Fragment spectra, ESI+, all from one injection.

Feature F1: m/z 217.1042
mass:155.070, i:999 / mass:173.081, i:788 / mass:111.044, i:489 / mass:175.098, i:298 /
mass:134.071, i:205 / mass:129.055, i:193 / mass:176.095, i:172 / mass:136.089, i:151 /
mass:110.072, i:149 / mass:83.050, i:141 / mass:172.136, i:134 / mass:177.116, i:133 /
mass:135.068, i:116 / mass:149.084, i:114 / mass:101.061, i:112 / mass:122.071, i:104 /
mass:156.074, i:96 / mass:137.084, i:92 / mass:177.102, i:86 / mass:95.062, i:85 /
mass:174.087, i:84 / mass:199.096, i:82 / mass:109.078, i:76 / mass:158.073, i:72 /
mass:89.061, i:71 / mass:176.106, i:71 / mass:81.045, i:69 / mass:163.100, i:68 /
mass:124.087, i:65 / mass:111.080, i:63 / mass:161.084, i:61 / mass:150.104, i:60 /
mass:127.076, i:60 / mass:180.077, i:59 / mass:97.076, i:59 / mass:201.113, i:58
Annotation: By mass alone: 109.078 C6H9N2+, 95.062 C5H7N2+, 89.061 C4H9O2+, 81.045 C4H5N2+. Tentative formulas, best first: C9H14N4NaO+ (84% of fragment height). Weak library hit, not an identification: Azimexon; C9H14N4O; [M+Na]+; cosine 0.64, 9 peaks. It comes off at 10.3 min.

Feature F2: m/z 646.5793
mass:309.278, i:999, ann:C20H37O2+ / mass:200.237, i:657, ann:C13H30N+ / mass:103.077, i:601, ann:C5H11O2+ / mass:310.288, i:393 /
mass:347.179, i:389 / mass:291.119, i:319 / mass:147.119, i:286, ann:C11H15+ / mass:441.299, i:276 /
mass:95.086, i:114, ann:C7H11+ / mass:235.056, i:93 / mass:81.071, i:74, ann:C6H9+ / mass:147.106, i:72 /
mass:83.087, i:71, ann:C6H11+ / mass:618.325, i:64 / mass:442.300, i:63 / mass:189.165, i:61, ann:C14H21+ /
mass:201.243, i:60 / mass:89.061, i:59 / mass:97.102, i:54, ann:C7H13+ / mass:592.708, i:51
Annotation: Ion formula probably C41H76NO4+. A better scan would help confirm this. It comes off at 10.5 min.

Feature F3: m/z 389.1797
mass:155.070, i:999 / mass:149.023, i:683, ann:C8H5O3+ / mass:389.180, i:401, ann:precursor / mass:173.081, i:333, ann:C8H13O4+ /
mass:217.107, i:178, ann:C10H17O5+ / mass:111.044, i:152, ann:C6H7O2+ / mass:156.073, i:102 / mass:83.050, i:70, ann:C5H7O+ /
mass:129.055, i:69, ann:C6H9O3+ / mass:167.034, i:58, ann:C8H7O4+ / mass:127.075, i:48, ann:C7H11O2+ / mass:261.134, i:43, ann:C12H21O6+ /
mass:174.085, i:39 / mass:345.130, i:36 / mass:101.060, i:33 / mass:345.156, i:32 /
mass:83.086, i:29 / mass:199.097, i:28 / mass:113.060, i:25 / mass:218.111, i:20
Annotation: Tentatively 1,4,7,14,17-pentaoxacyclotricosane-8,13,18,23-tetrone, O=C1CCCCC(=O)OCCOC(=O)CCCCC(=O)OCCOCCO1 (C18H28O9, [M+H]+). It comes off at 10.6 min.
Possible structures for C18H28O9 [M+H]+ (probability): 1,4,7,14,17-pentaoxacyclotricosane-8,13,18,23-tetrone, O=C1CCCCC(=O)OCCOC(=O)CCCCC(=O)OCCOCCO1 0.65; none of these 0.35

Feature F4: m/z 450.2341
mass:155.070, i:999 / mass:433.207, i:752, ann:C20H33O10+ (loss of NH3) / mass:173.081, i:224, ann:C8H13O4+ / mass:434.210, i:207 /
mass:217.107, i:175, ann:C10H17O5+ / mass:111.044, i:130, ann:C6H7O2+ / mass:389.180, i:110, ann:C18H29O9+ (loss of C2H7NO) / mass:156.074, i:108 /
mass:83.050, i:48, ann:C5H7O+ / mass:129.055, i:37 / mass:127.075, i:36 / mass:261.132, i:27 /
mass:390.184, i:23 / mass:435.210, i:23 / mass:174.084, i:23 / mass:345.153, i:21 /
mass:218.111, i:21
Annotation: Likely 1,4,7,14,17,20-hexaoxacyclohexacosane-8,13,21,26-tetrone, O=C1CCCCC(=O)OCCOCCOC(=O)CCCCC(=O)OCCOCCO1 (C20H32O10, [M+NH4]+). Class: Carboxylic acids and derivatives. It comes off at 10.6 min.
Possible structures for C20H32O10 [M+NH4]+ (probability): 1,4,7,14,17,20-hexaoxacyclohexacosane-8,13,21,26-tetrone, O=C1CCCCC(=O)OCCOCCOC(=O)CCCCC(=O)OCCOCCO1 0.74; none of these 0.26

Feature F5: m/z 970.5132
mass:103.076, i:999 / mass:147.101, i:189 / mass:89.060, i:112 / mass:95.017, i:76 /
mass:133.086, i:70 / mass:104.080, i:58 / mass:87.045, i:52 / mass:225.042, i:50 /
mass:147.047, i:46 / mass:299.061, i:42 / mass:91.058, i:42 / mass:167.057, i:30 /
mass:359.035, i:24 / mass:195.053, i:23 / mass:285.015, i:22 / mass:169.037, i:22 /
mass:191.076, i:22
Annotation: By mass alone: 89.060 C4H9O2+, 87.045 C4H7O2+. It comes off at 10.6 min.

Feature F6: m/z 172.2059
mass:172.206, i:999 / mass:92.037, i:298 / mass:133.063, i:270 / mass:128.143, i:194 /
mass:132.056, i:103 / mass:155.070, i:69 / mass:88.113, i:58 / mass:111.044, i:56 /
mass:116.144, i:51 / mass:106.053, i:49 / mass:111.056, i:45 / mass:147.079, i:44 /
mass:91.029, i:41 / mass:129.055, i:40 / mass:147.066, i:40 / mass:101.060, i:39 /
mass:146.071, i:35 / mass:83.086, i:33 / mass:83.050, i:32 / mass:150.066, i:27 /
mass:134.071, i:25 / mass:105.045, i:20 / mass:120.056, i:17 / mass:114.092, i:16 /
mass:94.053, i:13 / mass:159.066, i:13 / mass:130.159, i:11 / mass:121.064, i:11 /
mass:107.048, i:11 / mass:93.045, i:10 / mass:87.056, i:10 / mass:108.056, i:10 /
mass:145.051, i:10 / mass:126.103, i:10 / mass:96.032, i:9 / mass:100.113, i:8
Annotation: Ion formula probably C11H26N+. A better scan would help confirm this. It comes off at 10.6 min.

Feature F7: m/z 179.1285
mass:137.082, i:999, ann:C6H9N4+ (loss of C3H6) / mass:179.129, i:310, ann:precursor / mass:95.061, i:293, ann:C5H7N2+ (loss of C4H8N2) / mass:138.102, i:277, ann:C7H12N3+ (loss of C2H3N) /
mass:136.087, i:235, ann:C7H10N3+ (loss of C2H5N) / mass:110.072, i:215, ann:C5H8N3+ (loss of C4H7N) / mass:97.076, i:183, ann:C5H9N2+ (loss of C4H6N2) / mass:112.087, i:167, ann:C5H10N3+ (loss of C4H5N) /
mass:139.098, i:161, ann:C6H11N4+ (loss of C3H4) / mass:122.071, i:123, ann:C6H8N3+ (loss of C3H7N) / mass:162.102, i:121, ann:C9H12N3+ (loss of NH3) / mass:111.092, i:107, ann:C6H11N2+ (loss of C3H4N2) /
mass:137.106, i:96, ann:C8H13N2+ (loss of CH2N2) / mass:161.082, i:89 / mass:96.056, i:84, ann:C4H6N3+ (loss of C5H9N) / mass:109.076, i:83, ann:C6H9N2+ (loss of C3H6N2) /
mass:120.056, i:83, ann:C6H6N3+ (loss of C3H9N) / mass:121.076, i:81, ann:C7H9N2+ (loss of C2H6N2) / mass:116.972, i:75 / mass:81.045, i:71, ann:C4H5N2+ (loss of C5H10N2) /
mass:163.097, i:70, ann:C8H11N4+ (loss of CH4) / mass:139.061, i:66 / mass:83.061, i:64, ann:C4H7N2+ (loss of C5H8N2) / mass:123.092, i:63, ann:C7H11N2+ (loss of C2H4N2) /
mass:134.071, i:59, ann:C7H8N3+ (loss of C2H7N) / mass:138.087, i:58 / mass:164.118, i:57 / mass:155.975, i:57 /
mass:124.087, i:55, ann:C6H10N3+ (loss of C3H5N) / mass:98.072, i:51, ann:C4H8N3+ (loss of C5H7N) / mass:138.066, i:45 / mass:111.080, i:39 /
mass:96.081, i:38 / mass:153.113, i:36 / mass:139.109, i:35 / mass:151.097, i:34
Annotation: The ion is C9H15N4+. A better scan would help confirm this. It comes off at 10.7 min.

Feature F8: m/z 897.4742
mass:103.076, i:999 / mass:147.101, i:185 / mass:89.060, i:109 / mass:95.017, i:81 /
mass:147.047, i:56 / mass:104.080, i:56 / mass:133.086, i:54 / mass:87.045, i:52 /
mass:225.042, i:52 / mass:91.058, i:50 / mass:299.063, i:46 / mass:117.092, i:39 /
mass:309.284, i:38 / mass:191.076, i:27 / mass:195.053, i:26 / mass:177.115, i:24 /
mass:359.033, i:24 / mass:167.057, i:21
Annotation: By mass alone: 89.060 C4H9O2+, 87.045 C4H7O2+. It comes off at 10.7 min.

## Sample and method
Source: Homo sapiens
Instrument: Q Exactive
Preparation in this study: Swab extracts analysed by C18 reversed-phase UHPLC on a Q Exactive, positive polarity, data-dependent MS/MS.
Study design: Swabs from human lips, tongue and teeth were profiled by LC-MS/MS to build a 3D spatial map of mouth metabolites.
Material: mouth swab
Method: C18 RP-UHPLC, Q Exactive, positive mode
Study: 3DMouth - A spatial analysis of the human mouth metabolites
Tags: Human, Swab, Mouth, Teeth
MassIVE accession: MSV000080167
